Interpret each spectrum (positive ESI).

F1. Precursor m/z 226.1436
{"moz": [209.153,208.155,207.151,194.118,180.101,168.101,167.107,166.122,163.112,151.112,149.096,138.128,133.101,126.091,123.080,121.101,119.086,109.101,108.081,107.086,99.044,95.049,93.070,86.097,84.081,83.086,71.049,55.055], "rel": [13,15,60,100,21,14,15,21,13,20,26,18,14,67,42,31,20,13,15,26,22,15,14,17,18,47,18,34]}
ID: Ion C12H20NO3+, likely [M+H]+ of C12H19NO3; structure open. Observed at 2.3 min.
Peak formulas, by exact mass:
  55.055 C4H7+
  71.049 C4H7O+
  83.086 C6H11+
  84.081 C5H10N+
  86.097 C5H12N+
  93.070 C7H9+
  95.049 C6H7O+
  99.044 C5H7O2+
  107.086 C8H11+
  108.081 C7H10N+
  109.101 C8H13+
  119.086 C9H11+
  123.080 C8H11O+
  126.091 C7H12NO+
  138.128 C9H16N+
  149.096 C10H13O+
  151.112 C10H15O+
  163.112 C11H15O+
  166.122 C10H16NO+
  167.107 C10H15O2+
  168.101 C9H14NO2+
  180.101 C10H14NO2+
  194.118 C11H16NO2+

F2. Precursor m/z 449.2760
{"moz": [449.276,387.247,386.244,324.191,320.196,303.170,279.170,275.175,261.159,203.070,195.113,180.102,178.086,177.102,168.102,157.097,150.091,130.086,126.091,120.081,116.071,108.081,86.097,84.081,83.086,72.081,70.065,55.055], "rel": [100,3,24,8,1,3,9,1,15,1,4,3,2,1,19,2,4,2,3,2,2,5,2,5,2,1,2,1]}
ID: Best ion formula, uncertain: C23H37N4O5+. The call may need more than this one scan. Observed at 2.4 min.
Peak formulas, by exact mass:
  55.055 C4H7+
  70.065 C4H8N+
  72.081 C4H10N+
  83.086 C6H11+
  84.081 C5H10N+
  86.097 C5H12N+
  108.081 C7H10N+
  116.071 C5H10NO2+
  120.081 C8H10N+
  126.091 C7H12NO+
  130.086 C6H12NO2+
  150.091 C9H12NO+
  157.097 C7H13N2O2+
  168.102 C9H14NO2+
  177.102 C10H13N2O+
  178.086 C10H12NO2+
  180.102 C10H14NO2+
  195.113 C10H15N2O2+
  203.070 C12H11O3+
  261.159 C15H21N2O2+
  275.175 C16H23N2O2+
  279.170 C15H23N2O3+
  303.170 C17H23N2O3+
  320.196 C17H26N3O3+
  324.191 C16H26N3O4+
  386.244 C22H32N3O3+
  449.276 C23H37N4O5+ precursor

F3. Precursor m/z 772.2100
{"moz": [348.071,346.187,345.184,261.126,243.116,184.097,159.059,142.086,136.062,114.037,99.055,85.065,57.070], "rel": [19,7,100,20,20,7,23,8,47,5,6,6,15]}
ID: Fragments with one fitting formula: 99.055 C4H7N2O+, 57.070 C4H9+. Observed at 2.4 min.

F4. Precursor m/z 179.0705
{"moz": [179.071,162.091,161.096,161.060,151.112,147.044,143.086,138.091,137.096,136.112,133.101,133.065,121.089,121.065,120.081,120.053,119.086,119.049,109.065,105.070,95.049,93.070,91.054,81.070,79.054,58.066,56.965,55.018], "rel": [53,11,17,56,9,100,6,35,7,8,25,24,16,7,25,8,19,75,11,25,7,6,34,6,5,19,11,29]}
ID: Losses from the precursor: H2O to 161.060, CH4O to 147.044, C2H4O2 to 119.049, C2H2O3 to 105.070. Fragments with one fitting formula: 119.086 C9H11+, 105.070 C8H9+, 93.070 C7H9+, 91.054 C7H7+, 81.070 C6H9+, 79.054 C6H7+, 58.066 C3H8N+, 55.018 C3H3O+. Observed at 2.7 min.

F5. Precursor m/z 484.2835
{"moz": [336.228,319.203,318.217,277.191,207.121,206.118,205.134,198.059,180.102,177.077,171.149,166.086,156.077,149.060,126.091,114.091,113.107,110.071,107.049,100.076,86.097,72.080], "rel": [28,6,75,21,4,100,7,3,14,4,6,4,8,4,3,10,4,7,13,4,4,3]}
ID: Tentatively CC(=O)NCCCCN(CCCNC(=O)CCc1ccc(O)cc1)C(=O)CCc1ccc(O)cc1 (C27H37N3O5, [M+H]+). Observed at 2.8 min.
Possible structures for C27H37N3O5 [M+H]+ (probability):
  CC(=O)NCCCCN(CCCNC(=O)CCc1ccc(O)cc1)C(=O)CCc1ccc(O)cc1, p=0.65
  not listed, p=0.35
Peak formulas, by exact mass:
  107.049 C7H7O+
  110.071 C5H8N3+
  114.091 C6H12NO+
  156.077 C6H10N3O2+
  166.086 C9H12NO2+
  171.149 C9H19N2O+
  180.102 C10H14NO2+
  205.134 C12H17N2O+
  206.118 C12H16NO2+
  277.191 C16H25N2O2+
  318.217 C18H28N3O2+
  319.203 C18H27N2O3+
  336.228 C18H30N3O3+

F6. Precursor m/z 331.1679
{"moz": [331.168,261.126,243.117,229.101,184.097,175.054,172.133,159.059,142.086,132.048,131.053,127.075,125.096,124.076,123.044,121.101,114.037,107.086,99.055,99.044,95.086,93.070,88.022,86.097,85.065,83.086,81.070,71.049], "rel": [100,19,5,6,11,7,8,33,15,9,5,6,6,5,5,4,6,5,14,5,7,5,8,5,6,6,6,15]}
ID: Fragments with one fitting formula: 107.086 C8H11+, 99.055 C4H7N2O+, 99.044 C5H7O2+, 95.086 C7H11+, 93.070 C7H9+, 86.097 C5H12N+, 83.086 C6H11+, 81.070 C6H9+, 71.049 C4H7O+. Formula candidates: C15H27N2O4S+ 0.24. Observed at 2.8 min.

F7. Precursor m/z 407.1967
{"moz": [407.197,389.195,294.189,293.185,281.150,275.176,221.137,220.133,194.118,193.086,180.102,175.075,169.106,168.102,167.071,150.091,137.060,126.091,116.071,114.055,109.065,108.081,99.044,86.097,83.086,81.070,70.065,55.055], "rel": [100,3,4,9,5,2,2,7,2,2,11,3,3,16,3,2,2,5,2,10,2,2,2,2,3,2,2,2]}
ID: Fragments with one fitting formula: 116.071 C5H10NO2+, 114.055 C5H8NO2+, 108.081 C7H10N+, 86.097 C5H12N+, 83.086 C6H11+, 81.070 C6H9+, 70.065 C4H8N+, 55.055 C4H7+. Formula candidates: C24H27N2O4+ 0.30. Observed at 2.8 min.

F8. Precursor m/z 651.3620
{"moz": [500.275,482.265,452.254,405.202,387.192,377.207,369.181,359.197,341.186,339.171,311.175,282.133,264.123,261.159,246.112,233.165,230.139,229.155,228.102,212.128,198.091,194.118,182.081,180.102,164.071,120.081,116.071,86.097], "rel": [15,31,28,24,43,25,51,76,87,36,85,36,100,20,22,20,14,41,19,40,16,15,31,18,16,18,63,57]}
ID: Ion C32H51N4O10+, likely [M+H]+ of C32H50N4O10; structure open. Observed at 2.9 min.
Peak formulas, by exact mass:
  86.097 C5H12N+
  116.071 C5H10NO2+
  120.081 C8H10N+
  164.071 C9H10NO2+
  180.102 C10H14NO2+
  182.081 C9H12NO3+
  194.118 C11H16NO2+
  198.091 C13H12NO+
  212.128 C11H18NO3+
  228.102 C14H14NO2+
  229.155 C11H21N2O3+
  230.139 C11H20NO4+
  233.165 C14H21N2O+
  246.112 C14H16NO3+
  261.159 C15H21N2O2+
  264.123 C14H18NO4+
  282.133 C14H20NO5+
  311.175 C19H23N2O2+
  339.171 C20H23N2O3+
  341.186 C20H25N2O3+
  359.197 C20H27N2O4+
  369.181 C21H25N2O4+
  377.207 C20H29N2O5+
  387.192 C21H27N2O5+
  405.202 C21H29N2O6+
  500.275 C27H38N3O6+

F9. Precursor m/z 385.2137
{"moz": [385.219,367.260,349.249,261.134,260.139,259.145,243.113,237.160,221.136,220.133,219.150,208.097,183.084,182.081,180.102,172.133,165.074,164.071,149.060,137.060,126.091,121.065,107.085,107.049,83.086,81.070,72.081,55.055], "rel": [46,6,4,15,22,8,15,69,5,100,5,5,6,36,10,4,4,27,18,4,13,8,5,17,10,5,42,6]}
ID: Best ion formula, uncertain: C22H29N2O4+. Observed at 2.9 min.
Peak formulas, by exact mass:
  55.055 C4H7+
  72.081 C4H10N+
  81.070 C6H9+
  83.086 C6H11+
  107.049 C7H7O+
  107.085 C8H11+
  121.065 C8H9O+
  126.091 C7H12NO+
  137.060 C8H9O2+
  149.060 C9H9O2+
  164.071 C9H10NO2+
  180.102 C10H14NO2+
  182.081 C9H12NO3+
  208.097 C11H14NO3+
  219.150 C13H19N2O+
  220.133 C13H18NO2+
  237.160 C13H21N2O2+
  243.113 C14H15N2O2+
  259.145 C15H19N2O2+
  260.139 C16H20O3+•

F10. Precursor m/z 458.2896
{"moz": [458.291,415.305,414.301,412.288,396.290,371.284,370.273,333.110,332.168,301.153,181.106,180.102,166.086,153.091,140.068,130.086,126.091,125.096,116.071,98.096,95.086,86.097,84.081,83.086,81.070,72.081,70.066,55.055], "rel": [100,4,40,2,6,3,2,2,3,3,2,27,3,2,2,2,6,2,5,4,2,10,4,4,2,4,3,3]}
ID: Best ion formula, uncertain: C27H40NO5+. The call may need more than this one scan. Observed at 3.0 min.
Peak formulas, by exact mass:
  55.055 C4H7+
  70.066 C4H8N+
  72.081 C4H10N+
  81.070 C6H9+
  83.086 C6H11+
  84.081 C5H10N+
  86.097 C5H12N+
  95.086 C7H11+
  98.096 C6H12N+
  116.071 C5H10NO2+
  125.096 C8H13O+
  126.091 C7H12NO+
  130.086 C6H12NO2+
  153.091 C9H13O2+
  166.086 C9H12NO2+
  180.102 C10H14NO2+
  370.273 C24H36NO2+
  396.290 C26H38NO2+
  414.301 C26H40NO3+
  458.291 C27H40NO5+ precursor

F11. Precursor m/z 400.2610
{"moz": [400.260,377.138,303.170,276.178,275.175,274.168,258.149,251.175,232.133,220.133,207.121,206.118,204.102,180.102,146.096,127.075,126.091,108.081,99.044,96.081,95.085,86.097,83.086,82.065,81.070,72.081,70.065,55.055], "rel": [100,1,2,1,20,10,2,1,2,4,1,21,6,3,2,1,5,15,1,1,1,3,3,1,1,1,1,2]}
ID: Fragments with one fitting formula: 146.096 C10H12N+, 108.081 C7H10N+, 96.081 C6H10N+, 95.085 C7H11+, 86.097 C5H12N+, 83.086 C6H11+, 82.065 C5H8N+, 81.070 C6H9+, 72.081 C4H10N+, 70.065 C4H8N+, 55.055 C4H7+. Observed at 3.1 min.

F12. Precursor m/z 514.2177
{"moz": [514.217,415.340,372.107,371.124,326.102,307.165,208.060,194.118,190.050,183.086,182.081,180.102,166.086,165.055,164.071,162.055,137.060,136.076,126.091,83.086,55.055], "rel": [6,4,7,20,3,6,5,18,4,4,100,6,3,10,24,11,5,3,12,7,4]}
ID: Best ion formula, uncertain: C26H32N3O8+. Observed at 3.2 min.
Peak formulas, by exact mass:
  55.055 C4H7+
  83.086 C6H11+
  126.091 C7H12NO+
  137.060 C8H9O2+
  162.055 C9H8NO2+
  164.071 C9H10NO2+
  165.055 C9H9O3+
  180.102 C10H14NO2+
  182.081 C9H12NO3+
  194.118 C11H16NO2+
  208.060 C10H10NO4+
  307.165 C16H23N2O4+
  371.124 C19H19N2O6+
  372.107 C19H18NO7+
  514.217 C26H32N3O8+ precursor

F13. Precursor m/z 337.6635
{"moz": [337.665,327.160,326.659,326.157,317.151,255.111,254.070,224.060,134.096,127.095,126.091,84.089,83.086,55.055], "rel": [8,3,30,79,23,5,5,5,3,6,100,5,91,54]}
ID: Fragments with one fitting formula: 83.086 C6H11+, 55.055 C4H7+. Observed at 3.3 min.

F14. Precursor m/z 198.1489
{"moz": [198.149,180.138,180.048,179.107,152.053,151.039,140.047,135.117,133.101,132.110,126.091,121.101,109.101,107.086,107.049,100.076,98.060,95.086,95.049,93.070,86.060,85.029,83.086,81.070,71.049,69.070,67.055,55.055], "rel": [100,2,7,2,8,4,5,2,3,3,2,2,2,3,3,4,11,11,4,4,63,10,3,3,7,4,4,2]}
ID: Best ion formula, uncertain: C11H20NO2+. Observed at 3.3 min.
Peak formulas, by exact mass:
  67.055 C5H7+
  69.070 C5H9+
  71.049 C4H7O+
  81.070 C6H9+
  83.086 C6H11+
  85.029 C4H5O2+
  86.060 C4H8NO+
  93.070 C7H9+
  95.049 C6H7O+
  95.086 C7H11+
  98.060 C5H8NO+
  100.076 C5H10NO+
  107.049 C7H7O+
  107.086 C8H11+
  198.149 C11H20NO2+ precursor

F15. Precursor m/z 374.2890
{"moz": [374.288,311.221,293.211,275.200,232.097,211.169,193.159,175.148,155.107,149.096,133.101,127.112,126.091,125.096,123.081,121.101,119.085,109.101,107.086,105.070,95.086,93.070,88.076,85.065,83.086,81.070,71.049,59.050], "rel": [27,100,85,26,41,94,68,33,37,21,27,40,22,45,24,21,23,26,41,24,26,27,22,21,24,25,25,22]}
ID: Best ion formula, uncertain: C20H40NO5+. A better scan would help confirm this. Observed at 3.4 min.
Peak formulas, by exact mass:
  59.050 C3H7O+
  71.049 C4H7O+
  81.070 C6H9+
  83.086 C6H11+
  85.065 C5H9O+
  88.076 C4H10NO+
  93.070 C7H9+
  95.086 C7H11+
  105.070 C8H9+
  107.086 C8H11+
  109.101 C8H13+
  119.085 C9H11+
  123.081 C8H11O+
  125.096 C8H13O+
  126.091 C7H12NO+
  127.112 C8H15O+
  149.096 C10H13O+
  155.107 C9H15O2+
  175.148 C13H19+
  193.159 C13H21O+
  211.169 C13H23O2+
  275.200 C18H27O2+
  293.211 C18H29O3+
  311.221 C18H31O4+
  374.288 C20H40NO5+ precursor

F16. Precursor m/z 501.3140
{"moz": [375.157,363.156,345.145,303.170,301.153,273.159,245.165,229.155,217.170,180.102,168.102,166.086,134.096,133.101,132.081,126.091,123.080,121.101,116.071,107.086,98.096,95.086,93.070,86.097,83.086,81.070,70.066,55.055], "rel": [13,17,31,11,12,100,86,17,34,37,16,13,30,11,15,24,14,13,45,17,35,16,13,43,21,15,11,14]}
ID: Fragments with one fitting formula: 134.096 C9H12N+, 132.081 C9H10N+, 116.071 C5H10NO2+, 107.086 C8H11+, 98.096 C6H12N+, 95.086 C7H11+, 93.070 C7H9+, 86.097 C5H12N+, 83.086 C6H11+, 81.070 C6H9+, 70.066 C4H8N+, 55.055 C4H7+. Formula candidates: C29H45N2O3S+ 0.10. Observed at 3.4 min.

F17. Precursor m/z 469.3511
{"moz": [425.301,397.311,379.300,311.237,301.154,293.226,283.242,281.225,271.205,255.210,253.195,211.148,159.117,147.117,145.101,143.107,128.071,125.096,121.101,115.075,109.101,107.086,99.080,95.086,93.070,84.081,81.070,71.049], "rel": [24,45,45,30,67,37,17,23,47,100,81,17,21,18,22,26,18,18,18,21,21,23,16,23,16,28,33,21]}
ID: Fragments with one fitting formula: 159.117 C12H15+, 147.117 C11H15+, 145.101 C11H13+, 109.101 C8H13+, 107.086 C8H11+, 95.086 C7H11+, 93.070 C7H9+, 84.081 C5H10N+, 81.070 C6H9+, 71.049 C4H7O+. Observed at 3.7 min.

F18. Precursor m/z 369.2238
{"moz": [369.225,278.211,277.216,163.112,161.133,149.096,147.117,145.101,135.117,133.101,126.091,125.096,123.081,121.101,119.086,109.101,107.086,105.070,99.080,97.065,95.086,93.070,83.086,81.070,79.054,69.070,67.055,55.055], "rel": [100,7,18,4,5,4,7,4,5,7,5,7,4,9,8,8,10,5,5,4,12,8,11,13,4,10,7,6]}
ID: Ion C18H34NaO6+, likely [M+Na]+ of C18H34O6; structure open. Another ion of the same compound would help confirm this. Observed at 3.7 min.
Peak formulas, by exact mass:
  55.055 C4H7+
  67.055 C5H7+
  69.070 C5H9+
  79.054 C6H7+
  81.070 C6H9+
  83.086 C6H11+
  93.070 C7H9+
  95.086 C7H11+
  97.065 C6H9O+
  99.080 C6H11O+
  105.070 C8H9+
  107.086 C8H11+
  109.101 C8H13+
  119.086 C9H11+
  123.081 C8H11O+
  125.096 C8H13O+
  145.101 C11H13+
  147.117 C11H15+
  149.096 C10H13O+
  161.133 C12H17+
  163.112 C11H15O+
  277.216 C18H29O2+
  369.225 C18H34NaO6+ precursor

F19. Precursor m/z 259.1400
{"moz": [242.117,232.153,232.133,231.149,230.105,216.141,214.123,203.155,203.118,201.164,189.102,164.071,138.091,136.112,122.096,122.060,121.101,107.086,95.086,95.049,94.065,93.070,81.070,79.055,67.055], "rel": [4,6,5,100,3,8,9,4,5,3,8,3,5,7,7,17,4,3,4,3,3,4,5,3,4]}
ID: Fragments with one fitting formula: 136.112 C9H14N+, 122.096 C8H12N+. Observed at 3.7 min.

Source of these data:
Species: Homo sapiens
MS platform: Q Exactive
This injection: clinical group: healthy; method: C18 positive ESI, Q Exactive; extract: ethanol-water (9:1); material: feces
Dataset: Amerindians UrbanizationGradient
Keywords: feces, urine, skin, urban
MassIVE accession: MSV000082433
